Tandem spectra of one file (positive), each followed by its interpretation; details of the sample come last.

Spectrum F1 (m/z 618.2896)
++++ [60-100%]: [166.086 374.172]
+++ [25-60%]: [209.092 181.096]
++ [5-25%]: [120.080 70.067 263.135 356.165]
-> Likely formula C33H39N5O7 ([M+H]+, ion C33H40N5O7+). Observed at 10.9 min.
Peak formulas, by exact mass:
  m/z 374.172 C19H24N3O5+
  m/z 356.165 C24H22NO2+
  m/z 263.135 C9H19N4O5+
  m/z 209.092 C10H13N2O3+
  m/z 166.086 C9H12NO2+
Structure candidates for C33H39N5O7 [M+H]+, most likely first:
  O=C1CCC(C(=O)N2CCCC2C(=O)NC(Cc2ccccc2)C(=O)N2CCCC2C(=O)NC(Cc2ccccc2)C(=O)O)N1 (in silico), p=14%
  none of these, p=86%

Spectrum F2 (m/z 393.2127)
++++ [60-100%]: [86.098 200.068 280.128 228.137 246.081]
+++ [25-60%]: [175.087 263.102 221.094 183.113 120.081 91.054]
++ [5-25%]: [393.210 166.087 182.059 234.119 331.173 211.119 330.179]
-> Ion formula C19H29N4O5+; adduct and structure open. Observed at 10.8 min.
Peak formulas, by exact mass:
  m/z 393.210 precursor
  m/z 280.128 C13H18N3O4+
  m/z 263.102 C13H15N2O4+
  m/z 246.081 C16H10N2O+•
  m/z 211.119 C9H15N4O2+
  m/z 200.068 C7H10N3O4+
  m/z 183.113 C9H15N2O2+
  m/z 175.087 C10H11N2O+
  m/z 166.087 C9H12NO2+
  m/z 120.081 C8H10N+
  m/z 91.054 C7H7+

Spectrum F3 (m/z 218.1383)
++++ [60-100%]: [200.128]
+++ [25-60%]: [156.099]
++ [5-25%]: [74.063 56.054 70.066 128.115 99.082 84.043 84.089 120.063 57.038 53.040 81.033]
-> Ion formula C10H20NO4+; adduct and structure open. Observed at 10.8 min.

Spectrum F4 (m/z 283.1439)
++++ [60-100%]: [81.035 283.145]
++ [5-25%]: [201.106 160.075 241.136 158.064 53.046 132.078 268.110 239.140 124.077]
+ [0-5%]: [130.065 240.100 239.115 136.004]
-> Likely formula C17H18N2O2 ([M+H]+, ion C17H19N2O2+). Observed at 10.8 min.
Peak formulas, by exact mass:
  m/z 283.145 precursor
  m/z 130.065 C9H8N+
  m/z 124.077 C7H10NO+
  m/z 81.035 C5H5O+

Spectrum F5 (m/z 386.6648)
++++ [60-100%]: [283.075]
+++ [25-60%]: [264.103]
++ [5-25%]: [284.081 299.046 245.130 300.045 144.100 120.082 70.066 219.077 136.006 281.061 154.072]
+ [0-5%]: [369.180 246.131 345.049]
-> Fragments with one fitting formula: 120.082 C8H10N+, 70.066 C4H8N+. Formula: undetermined. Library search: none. Observed at 10.9 min.

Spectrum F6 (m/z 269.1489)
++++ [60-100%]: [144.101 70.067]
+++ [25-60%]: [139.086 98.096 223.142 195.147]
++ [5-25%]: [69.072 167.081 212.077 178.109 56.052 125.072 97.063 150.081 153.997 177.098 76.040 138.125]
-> Fragments with one fitting formula: 98.096 C6H12N+, 76.040 C2H6NO2+. Formula: undetermined. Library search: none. Observed at 11.0 min.

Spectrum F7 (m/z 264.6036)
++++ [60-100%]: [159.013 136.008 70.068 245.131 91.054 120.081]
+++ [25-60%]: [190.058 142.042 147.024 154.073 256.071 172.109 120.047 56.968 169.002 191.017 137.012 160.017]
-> Formula: undetermined. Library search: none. Observed at 10.9 min.

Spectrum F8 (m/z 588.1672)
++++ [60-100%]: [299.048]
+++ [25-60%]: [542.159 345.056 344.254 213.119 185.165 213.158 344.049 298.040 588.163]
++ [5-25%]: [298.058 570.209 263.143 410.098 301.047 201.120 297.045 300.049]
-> Formula: undetermined. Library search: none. Observed at 10.9 min.

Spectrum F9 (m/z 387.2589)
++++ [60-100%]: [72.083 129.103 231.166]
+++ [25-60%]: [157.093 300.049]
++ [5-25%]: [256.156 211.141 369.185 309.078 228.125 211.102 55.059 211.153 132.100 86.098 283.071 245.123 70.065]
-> Tentative composition C18H35N4O5+. Observed at 10.8 min.

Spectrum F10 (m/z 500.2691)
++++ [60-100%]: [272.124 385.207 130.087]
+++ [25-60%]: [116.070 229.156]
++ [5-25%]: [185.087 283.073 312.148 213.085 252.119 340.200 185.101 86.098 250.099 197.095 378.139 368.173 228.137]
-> Fragments with one fitting formula: 130.087 C6H12NO2+, 116.070 C5H10NO2+. Formula: undetermined. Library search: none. Observed at 10.8 min.

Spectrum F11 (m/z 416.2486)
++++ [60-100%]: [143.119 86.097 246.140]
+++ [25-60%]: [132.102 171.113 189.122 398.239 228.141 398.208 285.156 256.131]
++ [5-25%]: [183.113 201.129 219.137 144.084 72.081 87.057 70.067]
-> [M+H]+ of C18H33N5O6; a weak lead is CC(C)CC(NC(=O)CNC(=O)CNC(=O)C(CC(C)C)NC(=O)CN)C(=O)O or something close to it. Class: Polypeptides. Observed at 10.9 min.
Peak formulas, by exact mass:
  m/z 398.239 C18H32N5O5+ (H2O lost)
  m/z 285.156 C12H21N4O4+
  m/z 219.137 C12H17N3O+•
  m/z 201.129 C14H17O+
  m/z 183.113 C9H15N2O2+
  m/z 171.113 C8H15N2O2+
  m/z 143.119 C7H15N2O+
  m/z 132.102 C6H14NO2+
  m/z 86.097 C5H12N+
  m/z 72.081 C4H10N+
Structure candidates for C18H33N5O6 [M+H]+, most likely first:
  CC(C)CC(NC(=O)CNC(=O)CNC(=O)C(CC(C)C)NC(=O)CN)C(=O)O, p=20%
  none of these, p=80%

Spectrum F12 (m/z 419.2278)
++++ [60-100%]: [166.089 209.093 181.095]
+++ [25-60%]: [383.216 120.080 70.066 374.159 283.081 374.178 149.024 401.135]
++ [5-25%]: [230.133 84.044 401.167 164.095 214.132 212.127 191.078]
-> Fragments with one fitting formula: 120.080 C8H10N+, 70.066 C4H8N+. Commonly read as 120.080 (phenylalanine immonium), 70.066 (proline immonium), though other structures fit. Formula: undetermined. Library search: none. Observed at 10.9 min.

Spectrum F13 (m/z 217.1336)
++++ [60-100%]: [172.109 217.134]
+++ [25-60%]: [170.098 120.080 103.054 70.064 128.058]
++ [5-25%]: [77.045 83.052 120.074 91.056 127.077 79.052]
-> Likely formula C13H16N2O ([M+H]+, ion C13H17N2O+). Observed at 10.9 min.

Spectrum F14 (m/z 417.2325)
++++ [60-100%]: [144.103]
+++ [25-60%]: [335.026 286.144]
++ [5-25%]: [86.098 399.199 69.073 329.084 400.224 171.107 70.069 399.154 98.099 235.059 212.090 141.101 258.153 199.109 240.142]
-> Fragments with one fitting formula: 144.103 C7H14NO2+, 86.098 C5H12N+. Commonly read as 86.098 (leucine or isoleucine immonium), though other structures fit. Formula: undetermined. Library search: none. Observed at 10.8 min.

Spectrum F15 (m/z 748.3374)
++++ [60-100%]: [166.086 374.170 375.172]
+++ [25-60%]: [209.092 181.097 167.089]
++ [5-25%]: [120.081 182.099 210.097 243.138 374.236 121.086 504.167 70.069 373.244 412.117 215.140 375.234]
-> Fragments with one fitting formula: 120.081 C8H10N+. Commonly read as 120.081 (phenylalanine immonium), though other structures fit. Formula: undetermined. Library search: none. Observed at 10.9 min.

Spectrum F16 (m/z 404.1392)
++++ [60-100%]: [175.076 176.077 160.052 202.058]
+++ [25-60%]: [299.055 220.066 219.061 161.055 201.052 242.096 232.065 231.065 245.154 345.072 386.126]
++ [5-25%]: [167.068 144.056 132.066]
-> Fragments with one fitting formula: 132.066 C5H10NO3+. Formula: undetermined. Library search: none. Observed at 10.9 min.

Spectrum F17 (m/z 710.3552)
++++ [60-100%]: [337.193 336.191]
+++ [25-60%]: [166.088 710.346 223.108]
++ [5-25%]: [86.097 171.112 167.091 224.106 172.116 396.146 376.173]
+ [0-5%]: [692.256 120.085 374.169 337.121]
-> Fragments with one fitting formula: 166.088 C9H12NO2+, 86.097 C5H12N+. Commonly read as 86.097 (leucine or isoleucine immonium), though other structures fit. Formula: undetermined. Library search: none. Observed at 11.0 min.

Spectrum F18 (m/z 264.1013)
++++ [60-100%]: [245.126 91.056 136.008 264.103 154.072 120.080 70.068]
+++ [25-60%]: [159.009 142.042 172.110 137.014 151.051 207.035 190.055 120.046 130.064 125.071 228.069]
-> Formula: undetermined. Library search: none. Observed at 10.9 min.

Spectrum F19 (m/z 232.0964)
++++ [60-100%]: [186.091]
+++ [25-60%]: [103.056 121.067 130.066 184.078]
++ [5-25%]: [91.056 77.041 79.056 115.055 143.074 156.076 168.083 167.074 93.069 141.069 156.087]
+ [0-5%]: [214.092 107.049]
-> Tentative composition C13H14NO3+. The call may need more than this one scan. Observed at 10.9 min.

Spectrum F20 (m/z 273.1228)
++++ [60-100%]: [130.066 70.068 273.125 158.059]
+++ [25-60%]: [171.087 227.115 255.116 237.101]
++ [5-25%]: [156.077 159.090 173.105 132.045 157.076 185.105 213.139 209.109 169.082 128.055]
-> Ion formula C15H17N2O3+; adduct and structure open. Another ion of the same compound would help confirm this. Observed at 10.9 min.

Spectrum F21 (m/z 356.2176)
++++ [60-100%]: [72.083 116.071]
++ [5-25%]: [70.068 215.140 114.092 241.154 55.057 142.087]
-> Likely formula C17H29N3O5 ([M+H]+, ion C17H30N3O5+). Observed at 10.8 min.

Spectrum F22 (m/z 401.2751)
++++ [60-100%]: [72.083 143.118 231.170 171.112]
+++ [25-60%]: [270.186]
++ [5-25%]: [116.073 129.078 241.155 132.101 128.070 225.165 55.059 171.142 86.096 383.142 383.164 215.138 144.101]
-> Likely formula C19H36N4O5 ([M+H]+, ion C19H37N4O5+). Observed at 10.8 min.
Peak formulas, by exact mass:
  m/z 270.186 C18H24NO+
  m/z 241.155 C12H21N2O3+
  m/z 231.170 C11H23N2O3+
  m/z 225.165 C17H21+
  m/z 215.138 C10H19N2O3+
  m/z 171.112 C8H15N2O2+
  m/z 143.118 C7H15N2O+
  m/z 129.078 C4H9N4O+
  m/z 128.070 C6H10NO2+
  m/z 86.096 C5H12N+
Structure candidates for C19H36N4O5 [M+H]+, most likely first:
  CC(C)CC(NC(=O)C(NC(=O)C(C)NC(=O)C(N)C(C)C)C(C)C)C(=O)O (in silico), p=14%
  CCC(C)C(NC(=O)C(NC(=O)C(C)NC(=O)C(N)C(C)C)C(C)C)C(=O)O, p=11%
  none of these, p=75%

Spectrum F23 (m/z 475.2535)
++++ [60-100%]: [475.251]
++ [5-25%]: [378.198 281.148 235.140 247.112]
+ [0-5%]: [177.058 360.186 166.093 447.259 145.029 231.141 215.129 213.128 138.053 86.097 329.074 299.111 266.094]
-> Precursor loses CO to 447.259. Fragments with one fitting formula: 86.097 C5H12N+. Formula: undetermined. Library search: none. Observed at 10.9 min.

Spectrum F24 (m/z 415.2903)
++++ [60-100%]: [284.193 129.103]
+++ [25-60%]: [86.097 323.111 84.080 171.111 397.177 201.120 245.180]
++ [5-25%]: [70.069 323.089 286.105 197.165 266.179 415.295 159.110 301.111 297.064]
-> Fragments with one fitting formula: 86.097 C5H12N+, 84.080 C5H10N+. Commonly read as 86.097 (leucine or isoleucine immonium), 84.080 (lysine or pipecolate immonium), though other structures fit. Formula: undetermined. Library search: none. Observed at 10.9 min.

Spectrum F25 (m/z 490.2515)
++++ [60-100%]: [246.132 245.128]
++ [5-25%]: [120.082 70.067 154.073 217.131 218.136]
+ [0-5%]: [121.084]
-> Ion formula C28H33N4O4+; adduct and structure open. The selected precursor is its M+1 isotope peak. Observed at 10.9 min.

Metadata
Source given for the study: vinegar
MS platform: Agilent 5977B,  TripleTOF5600
Run details: material: commercial vinegar
Title: Comprehensive Metabolomic Comparison of Five Cereal Vinegars Using Non-Targeted and Chemical Isotope Labeling LC-MS Analysis
